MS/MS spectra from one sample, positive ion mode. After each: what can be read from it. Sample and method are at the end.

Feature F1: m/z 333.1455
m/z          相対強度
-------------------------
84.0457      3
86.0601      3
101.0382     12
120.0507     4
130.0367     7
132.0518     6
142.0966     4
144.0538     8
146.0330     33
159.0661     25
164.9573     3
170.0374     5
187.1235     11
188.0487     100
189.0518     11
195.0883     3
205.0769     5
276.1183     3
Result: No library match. No confident formula. Low-mass fragments fit 159.0661 C8H7N4+, 101.0382 C8H5+. Retention 2.1 min.

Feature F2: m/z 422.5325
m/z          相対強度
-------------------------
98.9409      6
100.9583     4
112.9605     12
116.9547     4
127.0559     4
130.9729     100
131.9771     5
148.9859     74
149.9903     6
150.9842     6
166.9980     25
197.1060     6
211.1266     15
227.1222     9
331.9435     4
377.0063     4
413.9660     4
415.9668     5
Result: Reads as inorganic or metal-containing ion. Retention 2.1 min.

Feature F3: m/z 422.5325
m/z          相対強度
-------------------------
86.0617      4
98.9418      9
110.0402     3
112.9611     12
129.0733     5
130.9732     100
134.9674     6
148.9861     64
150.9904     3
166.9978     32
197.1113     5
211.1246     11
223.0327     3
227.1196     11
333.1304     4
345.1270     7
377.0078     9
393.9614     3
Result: Reads as inorganic or metal-containing ion. Retention 2.1 min.

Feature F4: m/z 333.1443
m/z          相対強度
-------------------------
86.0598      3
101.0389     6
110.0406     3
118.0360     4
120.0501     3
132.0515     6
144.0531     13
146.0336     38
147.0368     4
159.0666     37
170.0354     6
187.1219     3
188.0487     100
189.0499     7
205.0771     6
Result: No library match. No confident formula. Low-mass fragments fit 159.0666 C8H7N4+, 101.0389 C8H5+. Retention 2.1 min.

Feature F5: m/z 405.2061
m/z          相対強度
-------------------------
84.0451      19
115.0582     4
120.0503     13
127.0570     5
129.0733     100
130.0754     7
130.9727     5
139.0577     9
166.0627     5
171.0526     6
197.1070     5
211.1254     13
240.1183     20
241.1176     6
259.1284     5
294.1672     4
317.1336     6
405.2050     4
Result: Probably not a sample metabolite as such: magnesium adduct ion, MgC14H34N2O8Na+. Retention 2.2 min.

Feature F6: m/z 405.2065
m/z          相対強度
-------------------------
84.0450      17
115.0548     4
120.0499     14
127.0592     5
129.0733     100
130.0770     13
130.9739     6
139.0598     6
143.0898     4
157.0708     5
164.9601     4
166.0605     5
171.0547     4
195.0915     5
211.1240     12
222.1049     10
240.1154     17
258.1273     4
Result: Probably not a sample metabolite as such: magnesium adduct ion, MgC14H34N2O8Na+. Retention 2.2 min.

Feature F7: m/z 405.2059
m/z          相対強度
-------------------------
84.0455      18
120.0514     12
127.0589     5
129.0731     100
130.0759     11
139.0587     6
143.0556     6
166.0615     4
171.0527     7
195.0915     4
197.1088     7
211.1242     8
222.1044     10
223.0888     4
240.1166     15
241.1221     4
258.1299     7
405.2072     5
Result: Probably not a sample metabolite as such: magnesium adduct ion, MgC14H34N2O8Na+. Retention 2.2 min.

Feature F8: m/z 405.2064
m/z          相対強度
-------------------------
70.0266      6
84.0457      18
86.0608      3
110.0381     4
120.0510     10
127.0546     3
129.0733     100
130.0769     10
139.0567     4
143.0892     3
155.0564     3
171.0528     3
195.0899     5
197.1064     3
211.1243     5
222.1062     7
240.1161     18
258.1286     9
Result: Probably not a sample metabolite as such: magnesium adduct ion, MgC14H34N2O8Na+. Retention 2.2 min.

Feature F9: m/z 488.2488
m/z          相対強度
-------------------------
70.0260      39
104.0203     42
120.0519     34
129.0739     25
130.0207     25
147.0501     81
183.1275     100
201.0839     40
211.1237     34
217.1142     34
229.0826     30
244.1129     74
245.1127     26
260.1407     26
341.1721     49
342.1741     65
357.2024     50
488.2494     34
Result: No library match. No confident formula. Retention 2.3 min.

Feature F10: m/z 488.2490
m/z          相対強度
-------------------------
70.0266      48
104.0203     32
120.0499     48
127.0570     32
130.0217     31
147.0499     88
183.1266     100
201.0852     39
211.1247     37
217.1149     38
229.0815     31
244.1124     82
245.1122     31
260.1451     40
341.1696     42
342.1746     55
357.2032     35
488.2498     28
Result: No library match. No confident formula. Retention 2.3 min.

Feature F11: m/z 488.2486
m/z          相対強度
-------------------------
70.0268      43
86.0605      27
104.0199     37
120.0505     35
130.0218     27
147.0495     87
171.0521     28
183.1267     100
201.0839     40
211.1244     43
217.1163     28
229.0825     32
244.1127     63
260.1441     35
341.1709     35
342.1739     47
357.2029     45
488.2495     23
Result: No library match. No confident formula. Low-mass fragments fit 86.0605 C4H8NO+. Retention 2.3 min.

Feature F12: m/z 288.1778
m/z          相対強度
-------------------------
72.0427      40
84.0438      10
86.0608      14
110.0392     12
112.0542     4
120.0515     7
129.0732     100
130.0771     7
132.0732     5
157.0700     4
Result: Probably not a sample metabolite as such: magnesium adduct ion, MgC13H28O5+. Retention 2.4 min.

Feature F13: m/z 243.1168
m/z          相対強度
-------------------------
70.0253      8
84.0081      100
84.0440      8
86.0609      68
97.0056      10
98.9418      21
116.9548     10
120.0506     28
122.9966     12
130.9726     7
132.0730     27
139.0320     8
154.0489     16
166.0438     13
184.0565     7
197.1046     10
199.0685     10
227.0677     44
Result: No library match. No confident formula. Low-mass fragments fit 84.0440 C4H6NO+, 84.0081 C3H2NO2+. Retention 2.5 min.

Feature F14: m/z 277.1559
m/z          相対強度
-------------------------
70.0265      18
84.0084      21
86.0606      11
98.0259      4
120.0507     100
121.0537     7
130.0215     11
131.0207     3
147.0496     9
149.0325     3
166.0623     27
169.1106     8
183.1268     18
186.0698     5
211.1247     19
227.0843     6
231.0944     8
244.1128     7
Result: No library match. No confident formula. Low-mass fragments fit 86.0606 C4H8NO+, 84.0084 C3H2NO2+. Retention 2.7 min.

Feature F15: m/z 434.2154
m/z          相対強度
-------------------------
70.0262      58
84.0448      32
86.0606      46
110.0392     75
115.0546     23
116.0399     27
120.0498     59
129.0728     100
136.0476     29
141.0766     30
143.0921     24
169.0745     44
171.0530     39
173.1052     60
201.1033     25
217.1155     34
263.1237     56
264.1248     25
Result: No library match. No confident formula. Low-mass fragments fit 141.0766 C5H9N4O+, 115.0546 C9H7+, 86.0606 C4H8NO+, 84.0448 C4H6NO+. Retention 2.9 min.

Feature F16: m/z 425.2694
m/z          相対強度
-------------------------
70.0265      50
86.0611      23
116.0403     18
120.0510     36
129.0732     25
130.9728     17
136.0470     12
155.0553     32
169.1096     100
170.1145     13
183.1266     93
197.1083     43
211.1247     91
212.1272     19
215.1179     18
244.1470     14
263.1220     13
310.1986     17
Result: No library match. No confident formula. Retention 2.9 min.

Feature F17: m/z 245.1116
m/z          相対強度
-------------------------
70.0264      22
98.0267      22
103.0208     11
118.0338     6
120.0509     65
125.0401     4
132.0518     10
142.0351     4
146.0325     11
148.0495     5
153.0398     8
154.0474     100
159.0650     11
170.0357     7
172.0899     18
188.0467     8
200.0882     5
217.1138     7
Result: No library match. No confident formula. Mass differences fit C3H9NO2 to 154.0474. Low-mass fragments fit 159.0650 C7H11O4+. Retention 2.9 min.

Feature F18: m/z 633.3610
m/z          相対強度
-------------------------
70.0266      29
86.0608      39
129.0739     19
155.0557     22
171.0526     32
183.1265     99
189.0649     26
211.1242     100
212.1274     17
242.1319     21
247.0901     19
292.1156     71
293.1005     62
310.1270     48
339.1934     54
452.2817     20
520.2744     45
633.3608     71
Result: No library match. No confident formula. Retention 2.9 min.

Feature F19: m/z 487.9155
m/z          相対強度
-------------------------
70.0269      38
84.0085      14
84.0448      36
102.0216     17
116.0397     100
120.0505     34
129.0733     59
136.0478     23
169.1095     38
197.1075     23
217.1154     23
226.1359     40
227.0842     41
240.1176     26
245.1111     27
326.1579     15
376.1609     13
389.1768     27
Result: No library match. No confident formula. Low-mass fragments fit 84.0448 C4H6NO+, 84.0085 C3H2NO2+. Retention 3.0 min.

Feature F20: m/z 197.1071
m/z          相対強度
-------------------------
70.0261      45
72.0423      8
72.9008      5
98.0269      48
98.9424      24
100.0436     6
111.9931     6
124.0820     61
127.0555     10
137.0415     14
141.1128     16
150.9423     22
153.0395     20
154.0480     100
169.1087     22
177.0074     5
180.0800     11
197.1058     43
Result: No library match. No confident formula. Mass differences fit NH3 to 180.0800. Retention 3.1 min.

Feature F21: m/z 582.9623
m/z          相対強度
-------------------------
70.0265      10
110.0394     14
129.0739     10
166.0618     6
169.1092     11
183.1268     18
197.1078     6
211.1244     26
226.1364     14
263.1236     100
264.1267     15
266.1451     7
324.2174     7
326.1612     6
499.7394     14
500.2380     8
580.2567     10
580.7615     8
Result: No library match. No confident formula. Retention 3.5 min.

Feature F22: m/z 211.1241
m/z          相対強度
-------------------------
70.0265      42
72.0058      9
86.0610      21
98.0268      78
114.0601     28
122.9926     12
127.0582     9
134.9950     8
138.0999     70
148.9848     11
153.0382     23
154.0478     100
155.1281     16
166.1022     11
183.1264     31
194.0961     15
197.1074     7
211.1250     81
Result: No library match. No confident formula. Mass differences fit NH3 to 194.0961, CH3NO to 166.1022. Retention 3.6 min.

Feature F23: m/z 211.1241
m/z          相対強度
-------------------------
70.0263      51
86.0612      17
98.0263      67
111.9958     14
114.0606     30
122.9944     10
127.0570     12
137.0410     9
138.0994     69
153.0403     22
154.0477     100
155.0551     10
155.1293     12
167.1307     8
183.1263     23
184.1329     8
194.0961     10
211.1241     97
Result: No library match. No confident formula. Mass differences fit NH3 to 194.0961. Retention 3.9 min.

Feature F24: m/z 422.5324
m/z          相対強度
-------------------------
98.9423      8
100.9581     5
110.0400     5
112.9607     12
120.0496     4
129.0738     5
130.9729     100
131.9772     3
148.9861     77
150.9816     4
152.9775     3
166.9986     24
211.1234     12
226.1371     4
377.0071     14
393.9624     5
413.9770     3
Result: Reads as inorganic or metal-containing ion. Retention 4.0 min.

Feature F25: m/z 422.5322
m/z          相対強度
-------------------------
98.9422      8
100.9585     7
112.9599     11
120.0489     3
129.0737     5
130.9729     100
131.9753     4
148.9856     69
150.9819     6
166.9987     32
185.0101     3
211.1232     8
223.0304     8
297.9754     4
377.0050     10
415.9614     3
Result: Reads as inorganic or metal-containing ion. Retention 4.0 min.

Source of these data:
Study organism: Skin microbe isolates
Mass spectrometer: impact HD
Study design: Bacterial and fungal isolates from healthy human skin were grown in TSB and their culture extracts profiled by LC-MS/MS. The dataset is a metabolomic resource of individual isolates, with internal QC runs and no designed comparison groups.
Setting: human skin isolate
Material: culture extract of skin isolate
Medium: TSB
Extract: SPE HLB, 100% MeOH elution
Project: Human Skin Microbiome Isolates
